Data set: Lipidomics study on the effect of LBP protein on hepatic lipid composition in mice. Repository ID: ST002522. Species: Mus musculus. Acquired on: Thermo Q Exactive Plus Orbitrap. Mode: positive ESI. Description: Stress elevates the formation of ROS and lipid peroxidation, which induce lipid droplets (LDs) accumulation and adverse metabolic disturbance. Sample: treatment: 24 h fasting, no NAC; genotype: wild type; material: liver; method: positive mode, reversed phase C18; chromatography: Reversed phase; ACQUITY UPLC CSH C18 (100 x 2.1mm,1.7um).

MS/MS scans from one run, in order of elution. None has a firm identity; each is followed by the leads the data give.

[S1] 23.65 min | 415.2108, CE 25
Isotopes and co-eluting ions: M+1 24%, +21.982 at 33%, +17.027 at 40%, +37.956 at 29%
89.968 4
119.086 100 C9H11+
183.185 4
186.082 5
213.114 4
301.225 5
Assignment: Tentative composition C24H31O6+. A better scan would help confirm this. Estimated probability 0.80.
Candidates, with the chance of each: Schizandrin, COc1cc2c(c(OC)c1OC)-c1c(cc(OC)c(OC)c1OC)CC(C)(O)C(C)C2 as [M+H-H2O]+, p=23%; Dimethyldibenzylidene sorbitol, Cc1ccc(C2OC3COC(c4ccc(C)c(C)c4)OC3C(C(O)CO)O2)cc1C as [M+H]+, p=5%; CCc1ccc(C2OC3COC(c4ccc(CC)cc4)OC3C(C(O)CO)O2)cc1 as [M+H]+, p=3%; not listed, p=69%

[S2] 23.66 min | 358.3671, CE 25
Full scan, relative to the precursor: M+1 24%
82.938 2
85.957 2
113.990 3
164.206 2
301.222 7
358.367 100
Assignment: Tentative composition C22H48NO2+.

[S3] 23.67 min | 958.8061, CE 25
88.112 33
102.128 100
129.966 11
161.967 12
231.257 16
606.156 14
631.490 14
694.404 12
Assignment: By mass alone: 102.128 C6H16N+, 88.112 C5H14N+. Formula: undetermined. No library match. The spectrum may be mixed.

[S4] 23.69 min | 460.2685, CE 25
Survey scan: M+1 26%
91.031 7
99.114 6
103.122 5
119.086 100 C9H11+
135.080 24 C9H11O+
228.888 9
415.209 10
456.096 7
Assignment: Tentative composition C26H38NO6+. A better scan would help confirm this. Estimated probability 0.85.

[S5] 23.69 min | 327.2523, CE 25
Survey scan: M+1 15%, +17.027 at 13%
81.071 28 C6H9+
83.086 20 C6H11+
89.060 52
89.986 16
95.086 33 C7H11+
97.102 30 C7H13+
98.984 25
109.101 37 C8H13+
132.155 18
133.086 28
135.117 21 C10H15+
144.911 17
147.116 25 C11H15+
225.221 30 C15H29O+
235.205 19 C16H27O+ loss of C3H8O3
301.216 54
327.253 100 C19H35O4+ precursor
Assignment: Composition C19H35O4+; not identified further. A better scan would help confirm this. Estimated probability 0.95.

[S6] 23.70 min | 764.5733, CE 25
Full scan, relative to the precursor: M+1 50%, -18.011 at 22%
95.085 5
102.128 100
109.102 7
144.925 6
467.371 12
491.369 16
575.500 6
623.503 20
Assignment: By mass alone: 109.102 C8H13+, 102.128 C6H16N+, 95.085 C7H11+. Formula: undetermined. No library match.

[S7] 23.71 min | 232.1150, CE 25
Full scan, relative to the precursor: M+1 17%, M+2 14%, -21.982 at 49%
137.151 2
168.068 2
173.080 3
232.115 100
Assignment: Tentative composition C8H19NNaO5+. This ion alone may not settle the call.

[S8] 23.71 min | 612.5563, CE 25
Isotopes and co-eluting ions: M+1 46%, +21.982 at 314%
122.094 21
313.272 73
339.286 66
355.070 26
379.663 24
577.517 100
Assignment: Composition C37H74NO5+; not identified further. A better scan would help confirm this.

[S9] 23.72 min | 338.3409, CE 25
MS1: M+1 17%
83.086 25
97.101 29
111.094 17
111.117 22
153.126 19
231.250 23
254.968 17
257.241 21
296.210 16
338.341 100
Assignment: Composition C22H44NO+; not identified further.

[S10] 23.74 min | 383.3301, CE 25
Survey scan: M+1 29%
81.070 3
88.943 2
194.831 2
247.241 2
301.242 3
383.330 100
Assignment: Composition C27H43O+; not identified further. A better scan would help confirm this.

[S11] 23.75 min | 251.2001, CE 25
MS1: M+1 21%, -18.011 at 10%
81.070 28 C6H9+
91.055 14 C7H7+
93.070 14 C7H9+
95.086 31 C7H11+
98.984 12
107.086 24 C8H11+
109.101 13 C8H13+
113.096 18 C7H13O+
119.086 15 C9H11+
121.101 28 C9H13+
131.085 19 C10H11+
133.101 18 C10H13+
135.080 10 C9H11O+
135.116 13
137.095 13
215.179 30 C16H23+ loss of 2 H2O
233.189 38
251.200 100 C16H27O2+ precursor
Assignment: Composition C16H27O2+; not identified further. Estimated probability 1.00.

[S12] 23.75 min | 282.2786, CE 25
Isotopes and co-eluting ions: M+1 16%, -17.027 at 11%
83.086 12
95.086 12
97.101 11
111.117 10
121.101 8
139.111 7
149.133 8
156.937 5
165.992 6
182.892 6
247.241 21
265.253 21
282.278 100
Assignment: Losses from the precursor: NH3 to 265.253. By mass alone: 111.117 C8H15+, 97.101 C7H13+, 95.086 C7H11+, 83.086 C6H11+. Formula: undetermined. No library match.

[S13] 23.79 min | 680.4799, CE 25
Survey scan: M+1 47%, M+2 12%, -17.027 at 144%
127.982 8
301.214 18
439.201 16
495.266 89 C30H40O4P+
551.328 100 C34H48O4P+
607.389 93
663.454 50 C42H64O4P+ loss of NH3
Assignment: Likely Tris(2,4-di-tert-butylphenyl)phosphate, CC(C)(C)c1ccc(OP(=O)(Oc2ccc(C(C)(C)C)cc2C(C)(C)C)Oc2ccc(C(C)(C)C)cc2C(C)(C)C)c(C(C)(C)C)c1 or a close isomer (C42H63O4P, [M+NH4]+). Likely class: Organic phosphoric acids and derivatives. Estimated probability 0.76.
Candidates for C42H63O4P [M+NH4]+, with the chance of each: Tris(2,4-di-tert-butylphenyl)phosphate, CC(C)(C)c1ccc(OP(=O)(Oc2ccc(C(C)(C)C)cc2C(C)(C)C)Oc2ccc(C(C)(C)C)cc2C(C)(C)C)c(C(C)(C)C)c1, p=36%; tris(3,5-ditert-butylphenyl) phosphate, CC(C)(C)c1cc(OP(=O)(Oc2cc(C(C)(C)C)cc(C(C)(C)C)c2)Oc2cc(C(C)(C)C)cc(C(C)(C)C)c2)cc(C(C)(C)C)c1, p=4%; not listed, p=60%

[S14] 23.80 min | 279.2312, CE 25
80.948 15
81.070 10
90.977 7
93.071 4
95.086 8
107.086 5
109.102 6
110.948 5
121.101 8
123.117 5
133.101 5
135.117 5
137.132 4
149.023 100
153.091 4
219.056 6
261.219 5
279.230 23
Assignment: Composition C18H31O2+; not identified further. A better scan would help confirm this. The spectrum may be mixed.

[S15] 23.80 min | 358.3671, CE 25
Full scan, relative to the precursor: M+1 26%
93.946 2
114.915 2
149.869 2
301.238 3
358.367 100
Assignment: Tentative composition C22H48NO2+.
